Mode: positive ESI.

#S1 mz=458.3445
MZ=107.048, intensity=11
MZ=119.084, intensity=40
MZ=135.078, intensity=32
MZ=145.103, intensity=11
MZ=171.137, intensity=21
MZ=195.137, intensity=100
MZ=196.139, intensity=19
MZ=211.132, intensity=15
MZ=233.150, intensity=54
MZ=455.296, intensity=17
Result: Tentative composition C25H48NO6+. The call may need more than this one scan. Estimated probability 0.54. Retention time: 6.3 min.
Peak assignments: 233.150 = C15H21O2+; 211.132 = C12H19O3+; 195.137 = C12H19O2+; 171.137 = C10H19O2+; 145.103 = C11H13+; 135.078 = C9H11O+; 119.084 = C9H11+; 107.048 = C7H7O+
Structure candidates for C25H44O6 [M+NH4]+, most likely first: 8% CCCCCCC(C)(C)c1ccc(OCCOCCOCCOCCOCCO)cc1; 7% CCCCCCCCCc1ccc(OCCOCCOCCOCCOCCO)cc1; 85% other

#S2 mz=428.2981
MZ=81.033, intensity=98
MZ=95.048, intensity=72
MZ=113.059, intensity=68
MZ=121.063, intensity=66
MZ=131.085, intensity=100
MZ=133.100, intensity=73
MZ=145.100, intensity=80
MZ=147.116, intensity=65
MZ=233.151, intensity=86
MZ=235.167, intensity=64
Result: Candidate ion formulas, none certain: C23H42NO6+, score 0.27. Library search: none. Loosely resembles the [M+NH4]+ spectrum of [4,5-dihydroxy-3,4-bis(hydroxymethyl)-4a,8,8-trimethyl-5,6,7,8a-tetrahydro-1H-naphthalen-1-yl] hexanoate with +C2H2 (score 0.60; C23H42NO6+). Retention time: 6.4 min.

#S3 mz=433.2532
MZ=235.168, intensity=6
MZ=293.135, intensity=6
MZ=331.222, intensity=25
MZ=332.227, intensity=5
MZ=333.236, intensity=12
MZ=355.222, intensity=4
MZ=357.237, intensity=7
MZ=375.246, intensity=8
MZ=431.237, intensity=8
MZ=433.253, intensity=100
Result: Likely formula C23H38O6 ([M+Na]+, ion C23H38NaO6+). A better scan would help confirm this. Estimated probability 0.83. Retention time: 6.4 min.
Peak assignments: 433.253 = precursor; 375.246 = C21H36NaO4+ (C2H2O2 lost); 357.237 = C21H34NaO3+ (C2H4O3 lost); 355.222 = C21H32NaO3+ (C2H6O3 lost); 333.236 = C19H34NaO3+; 331.222 = C19H32NaO3+

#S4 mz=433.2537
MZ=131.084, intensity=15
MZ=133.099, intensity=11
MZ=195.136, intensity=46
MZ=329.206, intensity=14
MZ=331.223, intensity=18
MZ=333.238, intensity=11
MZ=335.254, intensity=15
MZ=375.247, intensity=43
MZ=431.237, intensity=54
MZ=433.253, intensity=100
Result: Likely formula C23H38O6 ([M+Na]+, ion C23H38NaO6+). A better scan would help confirm this. Estimated probability 0.81. Retention time: 6.5 min.
Peak assignments: 433.253 = precursor; 375.247 = C21H36NaO4+ (C2H2O2 lost); 329.206 = C19H30NaO3+

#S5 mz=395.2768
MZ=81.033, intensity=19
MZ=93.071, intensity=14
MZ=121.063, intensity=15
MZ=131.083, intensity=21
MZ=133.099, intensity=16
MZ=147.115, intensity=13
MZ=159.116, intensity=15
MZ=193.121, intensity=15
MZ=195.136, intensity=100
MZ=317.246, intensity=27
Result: Tentative composition C23H39O5+. A better scan would help confirm this. Estimated probability 0.69. Retention time: 6.5 min.
Peak assignments: 317.246 = C21H33O2+ (C2H6O3 lost); 195.136 = C12H19O2+; 193.121 = C12H17O2+; 159.116 = C12H15+; 147.115 = C11H15+; 121.063 = C8H9O+; 93.071 = C7H9+; 81.033 = C5H5O+

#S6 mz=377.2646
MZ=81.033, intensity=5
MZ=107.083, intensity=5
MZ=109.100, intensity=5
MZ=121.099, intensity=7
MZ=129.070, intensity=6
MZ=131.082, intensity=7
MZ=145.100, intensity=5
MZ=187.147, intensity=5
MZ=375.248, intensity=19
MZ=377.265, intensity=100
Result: Tentative composition C21H38NaO4+. Another ion of the same compound would help confirm this. Estimated probability 0.86. Retention time: 6.7 min.
Peak assignments: 377.265 = precursor; 129.070 = C10H9+; 81.033 = C5H5O+

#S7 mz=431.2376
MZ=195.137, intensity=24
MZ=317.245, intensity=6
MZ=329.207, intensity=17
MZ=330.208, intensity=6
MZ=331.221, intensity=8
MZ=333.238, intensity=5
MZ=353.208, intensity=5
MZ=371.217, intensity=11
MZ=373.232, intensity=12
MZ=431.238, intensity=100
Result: Likely formula C23H36O6 ([M+Na]+, ion C23H36NaO6+). Estimated probability 0.89. Retention time: 6.7 min.
Peak assignments: 431.238 = precursor; 373.232 = C21H34NaO4+ (C2H2O2 lost); 371.217 = C21H32NaO4+ (C2H4O2 lost); 331.221 = C19H32NaO3+

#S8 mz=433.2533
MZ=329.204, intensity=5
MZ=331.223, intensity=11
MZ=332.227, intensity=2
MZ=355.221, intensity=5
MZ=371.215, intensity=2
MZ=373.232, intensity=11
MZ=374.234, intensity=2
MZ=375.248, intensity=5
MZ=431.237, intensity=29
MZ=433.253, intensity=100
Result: Likely formula C23H38O6 ([M+Na]+, ion C23H38NaO6+). A better scan would help confirm this. Estimated probability 0.91. Retention time: 6.7 min.
Peak assignments: 433.253 = precursor; 373.232 = C21H34NaO4+ (C2H4O2 lost); 371.215 = C21H32NaO4+ (C2H6O2 lost); 355.221 = C21H32NaO3+ (C2H6O3 lost); 329.204 = C19H30NaO3+

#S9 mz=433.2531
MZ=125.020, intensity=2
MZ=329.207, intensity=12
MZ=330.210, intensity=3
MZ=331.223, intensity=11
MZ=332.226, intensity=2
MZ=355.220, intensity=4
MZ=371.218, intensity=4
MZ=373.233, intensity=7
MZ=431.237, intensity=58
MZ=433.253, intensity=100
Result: The ion is C23H38NaO6+. A better scan would help confirm this. Retention time: 6.8 min.

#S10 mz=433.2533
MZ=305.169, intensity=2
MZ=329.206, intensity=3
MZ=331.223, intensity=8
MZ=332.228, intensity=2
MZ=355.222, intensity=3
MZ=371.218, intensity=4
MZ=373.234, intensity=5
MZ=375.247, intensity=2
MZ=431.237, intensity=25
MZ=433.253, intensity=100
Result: The ion is C23H38NaO6+. A better scan would help confirm this. Retention time: 6.8 min.

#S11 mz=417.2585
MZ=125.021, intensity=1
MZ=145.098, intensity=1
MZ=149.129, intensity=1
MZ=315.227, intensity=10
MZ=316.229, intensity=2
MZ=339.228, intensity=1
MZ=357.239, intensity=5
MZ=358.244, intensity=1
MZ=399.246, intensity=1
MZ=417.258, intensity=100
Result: Likely formula C23H38O5 ([M+Na]+, ion C23H38NaO5+). A better scan would help confirm this. Estimated probability 0.87. Retention time: 6.9 min.
Peak assignments: 417.258 = precursor; 399.246 = C23H36NaO4+ (H2O lost); 357.239 = C21H34NaO3+ (C2H4O2 lost); 315.227 = C19H32NaO2+; 125.021 = C4H6NaO3+

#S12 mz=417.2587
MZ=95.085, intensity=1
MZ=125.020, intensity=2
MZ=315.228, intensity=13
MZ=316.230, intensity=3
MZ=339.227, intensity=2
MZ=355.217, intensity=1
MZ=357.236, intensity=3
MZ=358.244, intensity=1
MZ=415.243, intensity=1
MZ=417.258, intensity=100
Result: Tentative composition C23H38NaO5+. A better scan would help confirm this. Estimated probability 0.88. Retention time: 7.0 min.
Peak assignments: 417.258 = precursor; 357.236 = C21H34NaO3+ (C2H4O2 lost); 125.020 = C4H6NaO3+
Structure candidates for C23H38O5 [M+Na]+, most likely first: 6% CC(=O)OC1CC2C3CCC4CC(O)C(O)CC4(C)C3CCC2(C)C1C(C)O; 5% COC(=O)CC(C)CCC1(C)C(C)CCC2(C)C(CO)=CC(OC(C)=O)CC21 (in silico); 89% other

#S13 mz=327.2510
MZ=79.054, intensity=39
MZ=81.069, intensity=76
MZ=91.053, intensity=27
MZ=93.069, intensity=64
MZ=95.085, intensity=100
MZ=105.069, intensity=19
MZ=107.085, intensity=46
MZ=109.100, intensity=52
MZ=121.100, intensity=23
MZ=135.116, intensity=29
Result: Likely formula C19H34O4 ([M+H]+, ion C19H35O4+). Class: Fatty Acyls. A better scan would help confirm this. Estimated probability 0.71. Retention time: 7.0 min.
Peak assignments: 135.116 = C10H15+; 121.100 = C9H13+; 109.100 = C8H13+; 107.085 = C8H11+; 105.069 = C8H9+; 95.085 = C7H11+; 93.069 = C7H9+; 91.053 = C7H7+; 81.069 = C6H9+; 79.054 = C6H7+
Structure candidates for C19H34O4 [M+H]+, most likely first: 27% Avocadyne Acetate, C#CCCCCCCCCCCCC(O)CC(O)COC(C)=O; 4% 1,2-dihydroxyheptadec-16-yn-4-yl acetate, C#CCCCCCCCCCCCC(CC(O)CO)OC(C)=O; 69% other

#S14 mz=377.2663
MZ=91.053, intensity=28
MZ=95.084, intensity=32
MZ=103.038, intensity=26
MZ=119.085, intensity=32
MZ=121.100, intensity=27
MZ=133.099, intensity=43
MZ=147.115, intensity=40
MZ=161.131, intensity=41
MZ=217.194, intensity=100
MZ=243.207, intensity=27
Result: Tentative composition C21H38NaO4+. Estimated probability 0.64. Retention time: 7.0 min.
Peak assignments: 103.038 = C4H7O3+

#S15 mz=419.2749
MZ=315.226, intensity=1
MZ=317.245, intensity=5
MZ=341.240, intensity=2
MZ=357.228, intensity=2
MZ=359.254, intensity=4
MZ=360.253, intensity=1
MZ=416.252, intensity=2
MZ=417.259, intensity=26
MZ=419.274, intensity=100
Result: Tentative composition C23H40NaO5+. Retention time: 7.1 min.

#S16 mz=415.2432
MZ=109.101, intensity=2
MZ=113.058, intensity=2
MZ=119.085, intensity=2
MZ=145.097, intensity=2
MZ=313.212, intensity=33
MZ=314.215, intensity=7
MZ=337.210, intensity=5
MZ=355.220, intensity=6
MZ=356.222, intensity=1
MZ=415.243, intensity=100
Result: Likely formula C23H36O5 ([M+Na]+, ion C23H36NaO5+). Estimated probability 0.74. Retention time: 7.1 min.
Peak assignments: 415.243 = precursor; 355.220 = C21H32NaO3+ (C2H4O2 lost); 337.210 = C21H30NaO2+ (C2H6O3 lost); 313.212 = C19H30NaO2+; 109.101 = C8H13+

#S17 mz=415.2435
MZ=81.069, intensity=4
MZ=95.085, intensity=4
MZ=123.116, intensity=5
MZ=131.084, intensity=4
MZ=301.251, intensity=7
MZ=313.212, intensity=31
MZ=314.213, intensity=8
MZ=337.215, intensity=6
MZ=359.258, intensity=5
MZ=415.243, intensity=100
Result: Likely formula C23H36O5 ([M+Na]+, ion C23H36NaO5+). Estimated probability 0.75. Retention time: 7.1 min.
Peak assignments: 415.243 = precursor; 95.085 = C7H11+; 81.069 = C6H9+

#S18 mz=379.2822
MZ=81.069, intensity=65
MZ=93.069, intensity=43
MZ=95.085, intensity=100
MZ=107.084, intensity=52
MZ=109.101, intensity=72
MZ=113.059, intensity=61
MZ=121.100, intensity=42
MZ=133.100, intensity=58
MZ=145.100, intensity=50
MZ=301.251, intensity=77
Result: Likely formula C23H38O4 ([M+H]+, ion C23H39O4+). A better scan would help confirm this. Estimated probability 0.74. Retention time: 7.2 min.
Peak assignments: 301.251 = C21H33O+ (C2H6O3 lost); 145.100 = C11H13+; 133.100 = C10H13+; 121.100 = C9H13+; 113.059 = C6H9O2+; 109.101 = C8H13+; 107.084 = C8H11+; 95.085 = C7H11+; 93.069 = C7H9+; 81.069 = C6H9+
Structure candidates for C23H38O4 [M+H]+, most likely first: 15% Persenone A, CCCCCC=CCC=CCCCCCC=CC(=O)CC(O)COC(C)=O; 85% other

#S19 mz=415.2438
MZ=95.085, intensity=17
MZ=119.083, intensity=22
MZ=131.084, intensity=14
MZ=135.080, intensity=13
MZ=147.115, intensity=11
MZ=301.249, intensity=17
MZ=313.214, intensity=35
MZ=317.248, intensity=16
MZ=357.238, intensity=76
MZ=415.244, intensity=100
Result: Tentative composition C23H36NaO5+. A better scan would help confirm this. Estimated probability 0.73. Retention time: 7.3 min.
Peak assignments: 415.244 = precursor; 135.080 = C9H11O+; 95.085 = C7H11+

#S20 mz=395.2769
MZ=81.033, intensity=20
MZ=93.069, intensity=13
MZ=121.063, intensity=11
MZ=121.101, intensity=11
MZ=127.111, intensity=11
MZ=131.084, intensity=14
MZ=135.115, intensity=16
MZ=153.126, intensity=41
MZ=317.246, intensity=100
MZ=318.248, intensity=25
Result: Likely formula C23H38O5 ([M+H]+, ion C23H39O5+). Estimated probability 0.72. Retention time: 7.4 min.
Peak assignments: 317.246 = C21H33O2+ (C2H6O3 lost); 153.126 = C10H17O+; 135.115 = C10H15+; 131.084 = C10H11+; 127.111 = C8H15O+; 121.101 = C9H13+; 121.063 = C8H9O+; 93.069 = C7H9+; 81.033 = C5H5O+

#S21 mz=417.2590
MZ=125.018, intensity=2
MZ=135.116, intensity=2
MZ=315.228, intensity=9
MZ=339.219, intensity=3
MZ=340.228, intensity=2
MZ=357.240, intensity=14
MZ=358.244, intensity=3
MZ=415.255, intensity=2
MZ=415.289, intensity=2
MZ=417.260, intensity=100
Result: Tentative composition C23H38NaO5+. A better scan would help confirm this. Estimated probability 0.74. Retention time: 7.5 min.
Peak assignments: 357.240 = C21H34NaO3+ (C2H4O2 lost); 339.219 = C19H31O5+ (C4H7Na lost)
Structure candidates for C23H38O5 [M+Na]+, most likely first: 4% COC(=O)CC(C)CCC1C(COC(C)=O)=CCC2C(C)(CO)CCCC12C; 3% COC(=O)CC(C)CCC1C(COC(C)=O)=CCC2C(C)(C)C(O)CCC12C; 3% COC(=O)CC(C)CCC1(C)C(C)C(O)CC2(C)C(C)=CC(OC(C)=O)CC21 (in silico); 90% other

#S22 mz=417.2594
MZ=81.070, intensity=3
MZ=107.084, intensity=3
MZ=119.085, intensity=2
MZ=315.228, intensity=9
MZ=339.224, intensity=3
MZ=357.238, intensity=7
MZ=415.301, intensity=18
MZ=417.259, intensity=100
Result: Likely formula C23H38O5 ([M+Na]+, ion C23H38NaO5+). A better scan would help confirm this. Estimated probability 0.90. Retention time: 7.5 min.
Peak assignments: 417.259 = precursor; 357.238 = C21H34NaO3+ (C2H4O2 lost); 119.085 = C9H11+; 81.070 = C6H9+

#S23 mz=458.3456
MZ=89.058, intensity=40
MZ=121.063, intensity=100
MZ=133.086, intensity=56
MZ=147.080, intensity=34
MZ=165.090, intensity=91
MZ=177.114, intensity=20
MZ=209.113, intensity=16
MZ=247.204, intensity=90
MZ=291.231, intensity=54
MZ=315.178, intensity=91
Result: The ion is C25H48NO6+. Class: Benzene and substituted derivatives. Estimated probability 1.00. Retention time: 7.7 min.
Peak assignments: 315.178 = C16H27O6+; 247.204 = C17H27O+; 165.090 = C10H13O2+; 147.080 = C10H11O+

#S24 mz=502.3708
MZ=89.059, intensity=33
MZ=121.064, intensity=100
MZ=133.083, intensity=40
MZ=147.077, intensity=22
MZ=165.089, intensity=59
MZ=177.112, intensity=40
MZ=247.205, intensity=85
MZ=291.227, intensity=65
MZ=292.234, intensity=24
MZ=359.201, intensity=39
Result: [M+NH4]+ of C27H48O7; a weak lead is CCCCCCCCCc1ccc(OCCOCCOCCOCCOCCOCCO)cc1 or something close to it. Estimated probability 0.51. Retention time: 7.7 min.
Peak assignments: 247.205 = C17H27O+; 165.089 = C10H13O2+; 121.064 = C8H9O+
Structure candidates for C27H48O7 [M+NH4]+, most likely first: 37% CCCCCCCCCc1ccc(OCCOCCOCCOCCOCCOCCO)cc1; 29% CCCCCCC(C)(C)c1ccc(OCCOCCOCCOCCOCCOCCO)cc1; 4% CCC(C)CCC(CC)c1ccc(OCCOCCOCCOCCOCCOCCO)cc1; 30% other

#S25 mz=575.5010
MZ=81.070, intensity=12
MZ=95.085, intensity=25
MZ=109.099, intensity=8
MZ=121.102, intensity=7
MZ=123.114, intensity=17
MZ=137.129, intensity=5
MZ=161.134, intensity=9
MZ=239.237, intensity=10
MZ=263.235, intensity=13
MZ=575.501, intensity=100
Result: Tentative composition C37H67O4+. Estimated probability 0.56. Retention time: 8.3 min.
Peak assignments: 575.501 = precursor; 263.235 = C18H31O+; 239.237 = C16H31O+; 161.134 = C12H17+; 121.102 = C9H13+; 109.099 = C8H13+; 95.085 = C7H11+; 81.070 = C6H9+

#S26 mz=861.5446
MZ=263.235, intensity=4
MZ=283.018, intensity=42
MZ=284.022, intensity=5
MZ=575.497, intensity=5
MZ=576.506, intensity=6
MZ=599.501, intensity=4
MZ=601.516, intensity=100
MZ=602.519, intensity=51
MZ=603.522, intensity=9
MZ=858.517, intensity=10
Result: Likely formula C45H81O13P ([M+H]+, ion C45H82O13P+). Estimated probability 0.84. Retention time: 8.8 min.

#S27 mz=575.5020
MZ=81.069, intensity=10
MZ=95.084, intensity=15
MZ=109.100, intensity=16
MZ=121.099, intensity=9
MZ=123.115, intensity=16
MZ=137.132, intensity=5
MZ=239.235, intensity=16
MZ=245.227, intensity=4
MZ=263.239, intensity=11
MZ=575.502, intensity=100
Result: Tentative composition C37H67O4+. Estimated probability 0.56. Retention time: 8.8 min.
Peak assignments: 575.502 = precursor; 263.239 = C18H31O+; 245.227 = C18H29+; 239.235 = C16H31O+; 137.132 = C10H17+; 123.115 = C9H15+; 109.100 = C8H13+; 95.084 = C7H11+; 81.069 = C6H9+

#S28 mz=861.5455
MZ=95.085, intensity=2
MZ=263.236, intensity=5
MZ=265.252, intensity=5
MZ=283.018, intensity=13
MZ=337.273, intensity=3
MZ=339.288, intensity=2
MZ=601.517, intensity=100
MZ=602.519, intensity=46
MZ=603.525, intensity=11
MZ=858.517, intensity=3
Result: Likely formula C45H81O13P ([M+H]+, ion C45H82O13P+). Estimated probability 0.84. Retention time: 9.0 min.
Peak assignments: 265.252 = C18H33O+; 263.236 = C18H31O+

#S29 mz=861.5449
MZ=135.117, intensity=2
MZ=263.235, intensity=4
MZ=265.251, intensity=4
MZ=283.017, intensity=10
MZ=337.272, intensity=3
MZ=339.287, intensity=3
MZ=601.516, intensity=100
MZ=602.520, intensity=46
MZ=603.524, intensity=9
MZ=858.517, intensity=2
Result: Likely formula C45H81O13P ([M+H]+, ion C45H82O13P+). Estimated probability 0.84. Retention time: 9.0 min.
Peak assignments: 283.017 = C15H8O4P+; 265.251 = C18H33O+; 263.235 = C18H31O+

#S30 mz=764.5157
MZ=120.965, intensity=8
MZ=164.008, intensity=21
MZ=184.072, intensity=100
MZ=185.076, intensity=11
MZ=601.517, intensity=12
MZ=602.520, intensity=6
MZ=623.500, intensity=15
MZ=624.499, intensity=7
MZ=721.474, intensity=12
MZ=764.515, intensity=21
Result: Tentative composition C41H76NNaO8P+. Class: Glycerophospholipids. Estimated probability 0.58. Retention time: 9.2 min.
Peak assignments: 764.515 = precursor; 721.474 = C39H71NaO8P+ (C2H5N lost); 164.008 = C2H8NNaO4P+

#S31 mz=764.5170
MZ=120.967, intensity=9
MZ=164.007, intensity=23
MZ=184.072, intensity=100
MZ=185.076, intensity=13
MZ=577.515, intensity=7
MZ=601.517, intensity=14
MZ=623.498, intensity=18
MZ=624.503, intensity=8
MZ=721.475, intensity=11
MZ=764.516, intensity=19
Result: Tentative composition C41H76NNaO8P+. Estimated probability 0.58. Retention time: 9.4 min.
Peak assignments: 764.516 = precursor; 721.475 = C39H71NaO8P+ (C2H5N lost); 623.498 = C39H68NaO4+; 164.007 = C2H8NNaO4P+; 120.967 = C2H2O4P+

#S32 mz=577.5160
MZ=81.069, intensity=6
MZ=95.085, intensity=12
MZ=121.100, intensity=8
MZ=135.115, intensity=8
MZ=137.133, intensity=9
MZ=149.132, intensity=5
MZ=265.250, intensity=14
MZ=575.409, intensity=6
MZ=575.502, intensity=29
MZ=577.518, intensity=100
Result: The ion is C37H69O4+. Class: Glycerolipids. Estimated probability 0.99. Retention time: 9.9 min.
Peak assignments: 577.518 = precursor; 265.250 = C18H33O+; 149.132 = C11H17+; 137.133 = C10H17+; 135.115 = C10H15+; 121.100 = C9H13+; 95.085 = C7H11+; 81.069 = C6H9+

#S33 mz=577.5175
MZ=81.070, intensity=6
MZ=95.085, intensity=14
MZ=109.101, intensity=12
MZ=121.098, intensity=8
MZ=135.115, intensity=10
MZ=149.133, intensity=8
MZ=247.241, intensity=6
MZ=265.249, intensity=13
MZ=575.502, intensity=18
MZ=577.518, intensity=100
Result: The ion is C37H69O4+. Class: Glycerolipids. Estimated probability 0.99. Retention time: 10.0 min.
Peak assignments: 577.518 = precursor; 247.241 = C18H31+; 149.133 = C11H17+; 135.115 = C10H15+; 109.101 = C8H13+; 95.085 = C7H11+; 81.070 = C6H9+

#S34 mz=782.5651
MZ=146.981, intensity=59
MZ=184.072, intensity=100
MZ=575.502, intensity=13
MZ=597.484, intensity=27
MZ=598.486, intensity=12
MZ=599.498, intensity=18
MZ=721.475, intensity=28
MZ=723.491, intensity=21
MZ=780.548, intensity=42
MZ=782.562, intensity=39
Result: Tentative composition C42H82NNaO8P+. Class: Glycerophospholipids. Estimated probability 0.86. Retention time: 10.1 min.
Peak assignments: 782.562 = precursor; 723.491 = C39H73NaO8P+ (C3H9N lost); 146.981 = C2H5NaO4P+

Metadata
Source given for the study: food metagenome
MS platform: maXis
Material: food
Extract: ethanol-water
Method: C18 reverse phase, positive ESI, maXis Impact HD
Title: GFOP - Food - Plate1-26;28
